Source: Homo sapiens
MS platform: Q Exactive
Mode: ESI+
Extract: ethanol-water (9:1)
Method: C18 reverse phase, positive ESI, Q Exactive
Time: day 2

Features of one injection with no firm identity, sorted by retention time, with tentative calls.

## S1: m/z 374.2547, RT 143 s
VS [> 50 %]	209.1172, 293.1745 [C17H25O4+ (C2H11NO2 lost)], 311.1845 [C17H27O5+ (C2H9NO lost)]
S [20–50 %]	99.0440 [C5H7O2+], 125.0599 [C7H9O2+], 125.0960 [C8H13O+], 153.0909 [C9H13O2+], 167.1067 [C10H15O2+], 181.0495 [C9H9O4+], 312.1879, 329.1955 [C17H29O6+ (C2H7N lost)]
M [5–20 %]	95.0492 [C6H7O+], 95.0856 [C7H11+], 107.0854 [C8H11+], 109.0649 [C7H9O+], 109.1012 [C8H13+], 123.0804 [C8H11O+], 139.0751 [C8H11O2+], 163.1117 [C11H15O+], 183.1020 [C10H15O3+], 210.1204, 275.1642 [C17H23O3+ (C2H13NO3 lost)]
-> Likely formula C19H32O6 ([M+NH4]+, ion C19H36NO6+).

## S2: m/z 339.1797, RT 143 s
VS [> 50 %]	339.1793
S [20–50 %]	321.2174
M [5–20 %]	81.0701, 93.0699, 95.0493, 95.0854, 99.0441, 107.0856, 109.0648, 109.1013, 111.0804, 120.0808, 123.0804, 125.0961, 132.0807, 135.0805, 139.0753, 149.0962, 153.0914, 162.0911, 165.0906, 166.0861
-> By mass alone: 132.0807 C9H10N+, 120.0808 C8H10N+, 109.1013 C8H13+, 107.0856 C8H11+, 95.0854 C7H11+, 93.0699 C7H9+, 81.0701 C6H9+.

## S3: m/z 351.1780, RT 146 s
VS [> 50 %]	351.1771 [precursor]
M [5–20 %]	333.2040
W [≤ 5 %]	59.0496 [C3H7O+], 81.0700 [C6H9+], 85.0648 [C5H9O+], 87.0443 [C4H7O2+], 93.0700 [C7H9+], 95.0856 [C7H11+], 99.0442 [C5H7O2+], 105.0335 [C7H5O+], 107.0856 [C8H11+], 109.0649 [C7H9O+], 123.0806 [C8H11O+], 125.0962 [C8H13O+], 127.0754 [C7H11O2+], 145.1012 [C11H13+], 167.0684 [C7H12NaO3+], 207.1357 [C11H20NaO2+], 235.0938 [C11H16NaO4+], 251.1246 [C12H20NaO4+], 333.1667 [C17H26NaO5+ (H2O lost)], 334.2059
-> Likely formula C17H28O6 ([M+Na]+, ion C17H28NaO6+).

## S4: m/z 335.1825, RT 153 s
VS [> 50 %]	335.1822 [precursor]
M [5–20 %]	99.0440 [C5H7O2+], 125.0597 [C7H9O2+], 125.0962 [C8H13O+], 181.0495 [C9H9O4+], 227.1274 [C12H19O4+]
W [≤ 5 %]	71.0494 [C4H7O+], 81.0700 [C6H9+], 85.0651 [C5H9O+], 93.0702 [C7H9+], 95.0493 [C6H7O+], 95.0856 [C7H11+], 97.0648 [C6H9O+], 107.0856 [C8H11+], 109.0649 [C7H9O+], 123.0803 [C8H11O+], 139.0752 [C8H11O2+], 143.1064 [C8H15O2+], 167.0701 [C9H11O3+], 189.1116 [C9H17O4+], 225.1490 [C13H21O3+], 317.1733 [C17H26NaO4+ (H2O lost)]
-> Likely formula C17H28O5 ([M+Na]+, ion C17H28NaO5+). A better scan would help confirm this.

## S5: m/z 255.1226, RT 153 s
VS [> 50 %]	149.0598 [C9H9O2+]
S [20–50 %]	169.0859 [C9H13O3+ (C4H6O2 lost)]
M [5–20 %]	105.0335 [C7H5O+], 141.0909 [C8H13O2+], 150.0631
W [≤ 5 %]	59.0496, 69.0337, 71.0494, 81.0700, 85.0285, 87.0442, 89.0598, 95.0856, 106.0369, 107.0855, 121.0284, 123.0804, 133.0859, 151.0754, 170.0893, 179.0703, 209.1535
-> Tentatively 2-[2-(2-hydroxyethoxy)ethoxy]ethyl benzoate, O=C(OCCOCCOCCO)c1ccccc1 (C13H18O5, [M+H]+). Class: Benzene and substituted derivatives.
Structure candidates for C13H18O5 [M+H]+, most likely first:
  2-[2-(2-hydroxyethoxy)ethoxy]ethyl benzoate, O=C(OCCOCCOCCO)c1ccccc1 (62%)
  none of these (38%)

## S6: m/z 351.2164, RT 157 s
VS [> 50 %]	351.2151 [precursor]
S [20–50 %]	99.0441 [C5H7O2+], 153.0911 [C9H13O2+]
M [5–20 %]	81.0701 [C6H9+], 93.0699 [C7H9+], 95.0855 [C7H11+], 101.0597 [C5H9O2+], 107.0855 [C8H11+], 109.0649 [C7H9O+], 123.0805 [C8H11O+], 125.0961 [C8H13O+], 127.0754 [C7H11O2+], 133.1012 [C10H13+], 135.0803 [C9H11O+], 145.1013 [C11H13+], 147.1166 [C11H15+], 149.0963 [C10H13O+], 165.0910 [C10H13O2+], 183.1019 [C10H15O3+], 193.1221 [C12H17O2+], 211.1326 [C12H19O3+], 245.1172
-> Composition C20H31O5+; not identified further. A better scan would help confirm this.

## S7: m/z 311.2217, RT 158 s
VS [> 50 %]	107.0855 [C8H11+], 123.0804 [C8H11O+], 125.0961 [C8H13O+], 127.1117 [C8H15O+], 275.1998 [C18H27O2+ (2 H2O lost)], 292.2266
S [20–50 %]	71.0494 [C4H7O+], 81.0701 [C6H9+], 93.0699 [C7H9+], 95.0855 [C7H11+], 99.0441 [C5H7O2+], 99.0804 [C6H11O+], 101.0597 [C5H9O2+], 105.0699 [C8H9+], 109.1012 [C8H13+], 133.1011 [C10H13+], 147.1168 [C11H15+], 155.1067 [C9H15O2+], 165.1274 [C11H17O+], 175.1481 [C13H19+], 189.1273, 193.1586 [C13H21O+]
-> Composition C18H31O4+; not identified further.

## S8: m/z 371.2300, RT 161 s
VS [> 50 %]	89.0598 [C4H9O2+], 133.0859 [C6H13O3+]
S [20–50 %]	153.0910 [C9H13O2+], 213.1120
M [5–20 %]	81.0700 [C6H9+], 93.0700 [C7H9+], 95.0855 [C7H11+], 99.0441 [C5H7O2+], 107.0855 [C8H11+], 109.0649 [C7H9O+], 123.0804 [C8H11O+], 125.0597 [C7H9O2+], 125.0961 [C8H13O+], 127.0755 [C7H11O2+], 143.1068 [C8H15O2+], 149.0962 [C10H13O+], 165.0911 [C10H13O2+], 177.1123 [C8H17O4+], 183.1016 [C10H15O3+], 195.1017 [C11H15O3+], 309.1693, 335.1863
-> [M+H]+ of C16H34O9; a weak lead is Octaethylene glycol, OCCOCCOCCOCCOCCOCCOCCOCCO or something close to it. A better scan would help confirm this.
Structure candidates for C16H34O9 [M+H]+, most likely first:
  Octaethylene glycol, OCCOCCOCCOCCOCCOCCOCCOCCO (36%)
  none of these (64%)

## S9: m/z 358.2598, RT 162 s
VS [> 50 %]	81.0701 [C6H9+], 95.0855 [C7H11+], 97.0649 [C6H9O+], 99.0441 [C5H7O2+], 101.0598 [C5H9O2+], 107.0855 [C8H11+], 109.0647 [C7H9O+], 123.0804 [C8H11O+], 125.0962 [C8H13O+], 153.0912 [C9H13O2+], 165.0912 [C10H13O2+], 183.1017 [C10H15O3+], 209.1172, 245.1374 [C12H21O5+], 277.1790 [C17H25O3+ (C2H11NO2 lost)], 295.1898 [C17H27O4+ (C2H9NO lost)], 305.1743, 323.1856
S [20–50 %]	93.0700 [C7H9+], 95.0492 [C6H7O+], 125.0597 [C7H9O2+], 155.1067 [C9H15O2+]
-> Likely formula C19H32O5 ([M+NH4]+, ion C19H36NO5+). A better scan would help confirm this.

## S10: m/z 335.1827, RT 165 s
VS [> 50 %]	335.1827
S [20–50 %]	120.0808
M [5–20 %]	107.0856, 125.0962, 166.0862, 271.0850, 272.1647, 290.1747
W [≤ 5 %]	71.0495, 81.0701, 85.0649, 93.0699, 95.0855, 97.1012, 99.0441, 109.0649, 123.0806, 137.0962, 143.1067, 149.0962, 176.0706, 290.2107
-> By mass alone: 120.0808 C8H10N+, 107.0856 C8H11+, 97.1012 C7H13+, 95.0855 C7H11+, 93.0699 C7H9+, 81.0701 C6H9+.

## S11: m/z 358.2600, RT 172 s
VS [> 50 %]	95.0856 [C7H11+], 97.1013 [C7H13+], 107.0856 [C8H11+], 125.0962 [C8H13O+]
S [20–50 %]	55.0548 [C4H7+], 59.0496 [C3H7O+], 67.0546 [C5H7+], 79.0545 [C6H7+], 81.0701 [C6H9+], 83.0857 [C6H11+], 93.0700 [C7H9+], 99.0441 [C5H7O2+], 109.0650 [C7H9O+], 109.1012 [C8H13+], 123.0805 [C8H11O+], 141.0911 [C8H13O2+], 143.1068 [C8H15O2+], 155.1069 [C9H15O2+], 209.1169, 295.1898 [C17H27O4+ (C2H9NO lost)], 305.1741, 323.1854
-> Likely formula C19H32O5 ([M+NH4]+, ion C19H36NO5+).

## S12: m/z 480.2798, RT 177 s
VS [> 50 %]	125.0961 [C8H13O+], 189.1123 [C9H17O4+], 227.1278 [C12H19O4+], 445.2430 [C22H37O9+ (H2O + NH3 lost)]
S [20–50 %]	97.1012 [C7H13+], 107.0856 [C8H11+], 109.1012 [C8H13+], 155.1067 [C9H15O2+], 173.1174 [C9H17O3+], 245.1382 [C12H21O5+], 275.1479 [C13H23O6+]
M [5–20 %]	67.0546 [C5H7+], 81.0701 [C6H9+], 83.0857 [C6H11+], 93.0699 [C7H9+], 95.0855 [C7H11+], 119.0857 [C9H11+], 171.1018 [C9H15O3+], 228.1311, 229.1431 [C12H21O4+], 427.2318 [C22H35O8+ (2 H2O + NH3 lost)], 446.2449
-> Ion formula probably C22H42NO10+.

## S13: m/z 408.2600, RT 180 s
VS [> 50 %]	337.2522, 354.2794
S [20–50 %]	83.0857 [C6H11+], 97.1013 [C7H13+], 100.0757, 107.0856 [C8H11+], 111.0805 [C7H11O+], 125.0961 [C8H13O+], 175.0971 [C8H15O4+], 189.1120 [C9H17O4+], 209.1331 [C16H17+], 227.1453, 319.2421, 338.2560, 355.2833, 373.2227 [C19H33O7+ (H2O + NH3 lost)]
M [5–20 %]	129.0911 [C7H13O2+], 159.1168 [C12H15+], 199.1483 [C15H19+], 213.1641 [C16H21+], 355.2143 [C19H31O6+ (2 H2O + NH3 lost)], 372.2906
-> Ion formula probably C19H38NO8+. A better scan would help confirm this.

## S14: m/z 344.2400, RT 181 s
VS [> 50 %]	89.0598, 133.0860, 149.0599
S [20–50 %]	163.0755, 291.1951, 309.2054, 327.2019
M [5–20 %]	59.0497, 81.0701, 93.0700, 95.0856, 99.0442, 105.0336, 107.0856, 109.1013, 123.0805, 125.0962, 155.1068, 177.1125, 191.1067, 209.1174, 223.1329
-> By mass alone: 109.1013 C8H13+, 107.0856 C8H11+, 95.0856 C7H11+, 93.0700 C7H9+, 89.0598 C4H9O2+, 81.0701 C6H9+, 59.0497 C3H7O+.

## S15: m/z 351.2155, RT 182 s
VS [> 50 %]	351.2149 [precursor]
M [5–20 %]	81.0701 [C6H9+], 83.0857 [C6H11+], 93.0699 [C7H9+], 95.0855 [C7H11+], 99.0441 [C5H7O2+], 101.0598 [C5H9O2+], 107.0856 [C8H11+], 109.0648 [C7H9O+], 111.0805 [C7H11O+], 113.0598 [C6H9O2+], 123.0805 [C8H11O+], 125.0960 [C8H13O+], 135.0806 [C9H11O+], 149.0599 [C9H9O2+], 149.0961 [C10H13O+], 153.0913 [C9H13O2+], 155.0704 [C8H11O3+], 173.0809 [C8H13O4+], 183.1018 [C10H15O3+], 317.1958, 333.2059 [C20H29O4+ (H2O lost)]
-> Ion formula probably C20H31O5+. A better scan would help confirm this.

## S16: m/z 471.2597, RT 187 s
VS [> 50 %]	125.0961 [C8H13O+], 227.1278 [C12H19O4+], 245.0695
S [20–50 %]	81.0700 [C6H9+], 93.0699 [C7H9+], 95.0856 [C7H11+], 97.1012 [C7H13+], 99.0441 [C5H7O2+], 107.0855 [C8H11+], 109.1012 [C8H13+], 121.1013 [C9H13+], 127.0754 [C7H11O2+], 135.1167 [C10H15+], 163.1118 [C11H15O+], 181.1224 [C11H17O2+], 189.1121 [C9H17O4+], 191.1066 [C12H15O2+], 209.1172 [C12H17O3+], 245.1375 [C12H21O5+], 263.0804, 301.0954, 471.2602 [precursor]
-> Ion formula probably C24H39O9+.

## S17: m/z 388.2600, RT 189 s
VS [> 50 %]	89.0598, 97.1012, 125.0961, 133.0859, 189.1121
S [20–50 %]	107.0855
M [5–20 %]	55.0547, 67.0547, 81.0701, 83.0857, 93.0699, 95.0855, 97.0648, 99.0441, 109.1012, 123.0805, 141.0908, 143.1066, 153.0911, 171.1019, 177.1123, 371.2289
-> By mass alone: 109.1012 C8H13+, 107.0855 C8H11+, 97.1012 C7H13+, 95.0855 C7H11+, 93.0699 C7H9+, 89.0598 C4H9O2+, 83.0857 C6H11+, 81.0701 C6H9+, 67.0547 C5H7+, 55.0547 C4H7+. Formula candidates: C20H39NO4P+, score 0.14.

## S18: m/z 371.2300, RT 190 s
VS [> 50 %]	89.0598 [C4H9O2+], 133.0860 [C6H13O3+]
M [5–20 %]	67.0546 [C5H7+], 73.0287 [C3H5O2+], 81.0701 [C6H9+], 93.0700 [C7H9+], 95.0856 [C7H11+], 97.0649 [C6H9O+], 97.1012 [C7H13+], 99.0441 [C5H7O2+], 99.0804 [C6H11O+], 107.0856 [C8H11+], 109.0648 [C7H9O+], 109.1012 [C8H13+], 111.0805 [C7H11O+], 123.0805 [C8H11O+], 125.0960 [C8H13O+], 133.1006 [C10H13+], 155.1066 [C9H15O2+], 167.1068 [C10H15O2+], 177.1123 [C8H17O4+], 183.1017 [C10H15O3+]
-> [M+H]+ of C16H34O9, probably Octaethylene glycol, OCCOCCOCCOCCOCCOCCOCCOCCO. A better scan would help confirm this.
Structure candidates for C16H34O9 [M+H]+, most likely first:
  Octaethylene glycol, OCCOCCOCCOCCOCCOCCOCCOCCO (75%)
  none of these (25%)

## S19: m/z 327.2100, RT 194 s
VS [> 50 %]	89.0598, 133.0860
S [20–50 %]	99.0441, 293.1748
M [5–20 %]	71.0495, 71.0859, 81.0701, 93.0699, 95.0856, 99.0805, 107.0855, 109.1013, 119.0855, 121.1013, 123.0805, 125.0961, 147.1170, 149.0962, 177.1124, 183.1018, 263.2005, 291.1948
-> By mass alone: 147.1170 C11H15+, 121.1013 C9H13+, 119.0855 C9H11+, 109.1013 C8H13+, 107.0855 C8H11+, 95.0856 C7H11+, 93.0699 C7H9+, 89.0598 C4H9O2+, 81.0701 C6H9+, 71.0859 C5H11+.

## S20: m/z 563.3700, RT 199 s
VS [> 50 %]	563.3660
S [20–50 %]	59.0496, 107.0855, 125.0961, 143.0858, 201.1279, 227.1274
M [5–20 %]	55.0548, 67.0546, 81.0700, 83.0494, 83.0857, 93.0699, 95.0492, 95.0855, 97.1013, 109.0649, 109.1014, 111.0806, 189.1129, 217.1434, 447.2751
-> By mass alone: 143.0858 C11H11+, 109.1014 C8H13+, 107.0855 C8H11+, 97.1013 C7H13+, 95.0855 C7H11+, 93.0699 C7H9+, 83.0857 C6H11+, 81.0700 C6H9+, 67.0546 C5H7+, 59.0496 C3H7O+, 55.0548 C4H7+. Formula candidates: C31H51N2O7+, score 0.16; C36H51O5+, score 0.10.

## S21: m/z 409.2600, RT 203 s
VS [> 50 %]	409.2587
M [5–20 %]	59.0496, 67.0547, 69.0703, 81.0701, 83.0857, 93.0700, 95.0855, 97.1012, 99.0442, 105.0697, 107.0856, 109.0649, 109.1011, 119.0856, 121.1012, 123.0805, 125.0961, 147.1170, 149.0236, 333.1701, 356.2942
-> By mass alone: 147.1170 C11H15+, 121.1012 C9H13+, 119.0856 C9H11+, 109.1011 C8H13+, 107.0856 C8H11+, 105.0697 C8H9+, 97.1012 C7H13+, 95.0855 C7H11+, 93.0700 C7H9+, 83.0857 C6H11+, 81.0701 C6H9+, 69.0703 C5H9+, 67.0547 C5H7+, 59.0496 C3H7O+. Formula candidates: C23H37O6+, score 0.31. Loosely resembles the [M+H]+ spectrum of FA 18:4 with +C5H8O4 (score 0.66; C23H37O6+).

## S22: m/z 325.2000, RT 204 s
VS [> 50 %]	71.0858 [C5H11+], 99.0805 [C6H11O+], 123.0804 [C8H11O+], 191.1067 [C12H15O2+], 209.1172 [C12H17O3+], 289.1797 [C18H25O3+ (2 H2O lost)], 307.1896 [C18H27O4+ (H2O lost)]
S [20–50 %]	81.0701 [C6H9+], 93.0700 [C7H9+], 95.0856 [C7H11+], 99.0441 [C5H7O2+], 105.0701 [C8H9+], 107.0856 [C8H11+], 125.0962 [C8H13O+], 137.0962 [C9H13O+], 151.0755 [C9H11O2+], 163.1118 [C11H15O+], 165.0910 [C10H13O2+], 179.1068 [C11H15O2+], 205.1223 [C13H17O2+], 261.1844 [C17H25O2+ (CH2O2 + H2O lost)], 325.2005 [precursor]
-> Tentatively the lipid FA 18:4;O3 (C18H28O5, [M+H]+).
